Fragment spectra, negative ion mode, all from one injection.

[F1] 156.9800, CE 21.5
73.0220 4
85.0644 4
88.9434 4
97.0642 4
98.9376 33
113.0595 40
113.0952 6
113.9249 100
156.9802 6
Likely inorganic or metal-containing ion. Confidence 0.80. The spectrum may be mixed. Retention 1485 s.

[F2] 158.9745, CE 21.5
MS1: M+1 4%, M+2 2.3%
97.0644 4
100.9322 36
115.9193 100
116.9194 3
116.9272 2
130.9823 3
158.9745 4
Likely inorganic or metal-containing ion. Confidence 0.80. Retention 1485 s.

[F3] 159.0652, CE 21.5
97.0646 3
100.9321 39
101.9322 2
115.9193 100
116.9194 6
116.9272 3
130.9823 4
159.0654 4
Likely inorganic or metal-containing ion. Confidence 0.80. The spectrum may be mixed. Retention 1485 s.

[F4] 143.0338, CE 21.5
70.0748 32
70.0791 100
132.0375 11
Likely inorganic or metal-containing ion. This scan alone may not settle the call. Confidence 0.78. The spectrum may be mixed. Retention 1486 s.

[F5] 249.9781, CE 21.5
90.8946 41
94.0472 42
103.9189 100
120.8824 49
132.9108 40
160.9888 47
Likely inorganic or metal-containing ion. Confidence 0.65. The spectrum may be mixed. Retention 1486 s.

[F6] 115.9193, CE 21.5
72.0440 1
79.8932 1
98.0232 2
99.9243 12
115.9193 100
Likely inorganic or metal-containing ion. Confidence 0.80. Retention 1486 s.

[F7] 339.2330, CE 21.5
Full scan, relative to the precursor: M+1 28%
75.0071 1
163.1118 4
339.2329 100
[M-H]- of C23H32O2; probably 2,2`-Methylenebis(6-tert-butyl-p-cresol), Cc1cc(Cc2cc(C)cc(C(C)(C)C)c2O)c(O)c(C(C)(C)C)c1 or a near isomer. Confidence 0.80. Retention 1486 s.
Structure candidates for C23H32O2 [M-H]-, most likely first: 2,2`-Methylenebis(6-tert-butyl-p-cresol), Cc1cc(Cc2cc(C)cc(C(C)(C)C)c2O)c(O)c(C(C)(C)C)c1, p=0.37; Cc1cc(O)c(C(C)(C)C)cc1Cc1cc(C(C)(C)C)c(O)cc1C, p=0.04; other, p=0.59

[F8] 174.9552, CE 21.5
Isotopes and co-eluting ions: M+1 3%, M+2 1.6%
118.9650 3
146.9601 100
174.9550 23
Probably not a sample metabolite as such: calcium adduct ion, CaC3H3O6-. Confidence 0.89. Retention 1487 s.

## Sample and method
Sample origin: Solanum lycopersicum
MS platform: Thermo Q Exactive Plus Orbitrap
This injection: extract: isopropanol/chloroform/methanol lipid extraction; method: C30 reversed phase, negative mode; material: roots; strain: Moneymaker; treatment: hypoxia (48 h waterlogging); chromatography: Reversed phase; Thermo Accucore C30 (150 x 2.1mm,2.6um)
Title: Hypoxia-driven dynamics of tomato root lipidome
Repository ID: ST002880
